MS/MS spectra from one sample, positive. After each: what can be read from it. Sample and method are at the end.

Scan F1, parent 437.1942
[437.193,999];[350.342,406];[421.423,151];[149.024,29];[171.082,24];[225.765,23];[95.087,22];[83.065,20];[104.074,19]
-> Tentative composition C24H30NaO6+. This scan alone may not settle the call. Observed at 306 s.

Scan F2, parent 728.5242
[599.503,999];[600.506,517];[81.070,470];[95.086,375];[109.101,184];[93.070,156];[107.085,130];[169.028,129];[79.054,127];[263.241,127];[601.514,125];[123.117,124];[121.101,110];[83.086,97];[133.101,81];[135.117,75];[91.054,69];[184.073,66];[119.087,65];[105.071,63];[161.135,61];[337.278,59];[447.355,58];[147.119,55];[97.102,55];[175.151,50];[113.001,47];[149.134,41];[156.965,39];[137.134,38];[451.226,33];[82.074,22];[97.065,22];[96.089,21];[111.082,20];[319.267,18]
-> Assigned ions: 599.503 C39H67O4+, 81.070 C6H9+. Likely CCCCCC=CCC=CCCCCCCCC(=O)OCC(COP(=O)(O)OC)OC(=O)CCCCCCCC=CCC=CCCCCC or a close isomer (C40H71O8P, [M+NH4]+). Confidence 0.72. Observed at 306 s.
Possible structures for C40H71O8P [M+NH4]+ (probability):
CCCCCC=CCC=CCCCCCCCC(=O)OCC(COP(=O)(O)OC)OC(=O)CCCCCCCC=CCC=CCCCCC, p=0.72
CCC=CCC=CCC=CCCCCCCCCCC(=O)OC(COC(=O)CCCCCCCC=CCCCCCC)COP(=O)(O)OC, p=0.03
none of these, p=0.25

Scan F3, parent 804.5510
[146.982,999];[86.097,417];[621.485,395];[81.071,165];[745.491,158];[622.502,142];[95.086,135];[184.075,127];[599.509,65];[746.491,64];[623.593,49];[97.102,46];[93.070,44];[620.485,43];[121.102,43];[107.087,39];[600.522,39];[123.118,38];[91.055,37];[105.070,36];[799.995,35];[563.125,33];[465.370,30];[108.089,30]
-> Main product ions: 146.982 C2H5NaO4P+, 86.097 C5H12N+, 81.071 C6H9+. Likely formula C44H80NO8P ([M+Na]+, ion C44H80NNaO8P+). Confidence 0.88. Observed at 306 s.

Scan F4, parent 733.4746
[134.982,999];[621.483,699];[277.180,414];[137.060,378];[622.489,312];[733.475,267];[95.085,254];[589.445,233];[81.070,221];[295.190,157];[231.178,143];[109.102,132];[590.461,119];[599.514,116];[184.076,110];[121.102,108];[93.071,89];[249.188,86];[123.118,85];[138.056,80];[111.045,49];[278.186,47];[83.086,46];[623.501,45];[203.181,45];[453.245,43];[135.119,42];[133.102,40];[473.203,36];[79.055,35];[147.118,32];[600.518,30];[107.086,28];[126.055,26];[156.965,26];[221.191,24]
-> Tentatively CCCCCC=CCC=CCCCCCCCC(=O)OCC(COP(=O)(O)OC)OC(=O)CCCCCCCC=CCC=CCCCCC or a related isomer (C40H71O8P, [M+Na]+). This scan alone may not settle the call. Confidence 0.57. Observed at 308 s.
Possible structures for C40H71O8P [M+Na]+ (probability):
CCCCCC=CCC=CCCCCCCCC(=O)OCC(COP(=O)(O)OC)OC(=O)CCCCCCCC=CCC=CCCCCC, p=0.57
CCC=CCC=CCC=CCCCCCCCCCC(=O)OC(COC(=O)CCCCCCCC=CCCCCCC)COP(=O)(O)OC, p=0.03
none of these, p=0.40

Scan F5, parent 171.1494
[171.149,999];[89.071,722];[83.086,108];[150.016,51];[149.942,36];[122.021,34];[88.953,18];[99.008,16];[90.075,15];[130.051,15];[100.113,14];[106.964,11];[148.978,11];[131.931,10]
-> Likely formula C9H18N2O ([M+H]+, ion C9H19N2O+). This scan alone may not settle the call. Confidence 0.87. Observed at 308 s.
Possible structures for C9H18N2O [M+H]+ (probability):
1-Cyclohexyl-3-ethylurea, CCNC(=O)NC1CCCCC1, p=0.11
none of these, p=0.89

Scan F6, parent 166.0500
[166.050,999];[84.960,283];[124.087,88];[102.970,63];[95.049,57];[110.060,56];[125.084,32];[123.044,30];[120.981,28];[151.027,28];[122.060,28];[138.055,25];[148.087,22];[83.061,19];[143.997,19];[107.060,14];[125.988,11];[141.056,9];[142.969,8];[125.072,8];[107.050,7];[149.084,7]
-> Neutral losses: HNCO to 123.044. The ion is C8H8NO3+. This scan alone may not settle the call. Observed at 309 s.

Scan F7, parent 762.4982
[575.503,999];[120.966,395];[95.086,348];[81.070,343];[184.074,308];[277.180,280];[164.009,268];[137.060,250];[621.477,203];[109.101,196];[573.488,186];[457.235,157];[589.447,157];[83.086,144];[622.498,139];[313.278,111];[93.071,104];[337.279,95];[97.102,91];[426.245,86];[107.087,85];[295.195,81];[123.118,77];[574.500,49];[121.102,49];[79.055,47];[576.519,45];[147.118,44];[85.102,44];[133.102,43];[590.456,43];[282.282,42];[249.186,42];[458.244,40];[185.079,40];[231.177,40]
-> Neutral losses: C2H8NO4P to 621.477. Low-mass fragments fit 109.101 C8H13+, 95.086 C7H11+, 81.070 C6H9+. Formula: undetermined. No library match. Observed at 309 s.

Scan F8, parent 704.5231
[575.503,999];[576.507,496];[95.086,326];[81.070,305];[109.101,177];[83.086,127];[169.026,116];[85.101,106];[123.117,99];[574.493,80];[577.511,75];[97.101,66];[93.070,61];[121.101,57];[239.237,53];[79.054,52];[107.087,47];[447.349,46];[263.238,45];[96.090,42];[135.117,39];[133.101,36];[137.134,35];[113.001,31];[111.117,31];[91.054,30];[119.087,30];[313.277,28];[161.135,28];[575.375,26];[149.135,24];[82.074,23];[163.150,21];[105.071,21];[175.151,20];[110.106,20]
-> Assigned ions: 575.503 C37H67O4+, 95.086 C7H11+. Likely formula C38H71O8P ([M+NH4]+, ion C38H75NO8P+). Confidence 0.97. Observed at 309 s.
Possible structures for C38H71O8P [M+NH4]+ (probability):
CCCCCC=CCC=CCCCCCCCC(=O)OC(COC(=O)CCCCCCCCCCCCCCC)COP(=O)(O)OC, p=0.30
CCCCCC=CCC=CCCCCCCCC(=O)OCC(COP(=O)(O)OC)OC(=O)CCCCCCCCCCCCCCC (in silico), p=0.04
none of these, p=0.66

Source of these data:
Sample origin: Zea mays with Bacillus subtilis
Mass spectrometer: Q-Exactive
Preparation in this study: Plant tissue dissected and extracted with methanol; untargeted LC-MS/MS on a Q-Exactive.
Treatment: Bacillus subtilis inoculation
Material: corn plant tissue
Extract: methanol
Title: Corn-Bacillus Interaction V
Tags: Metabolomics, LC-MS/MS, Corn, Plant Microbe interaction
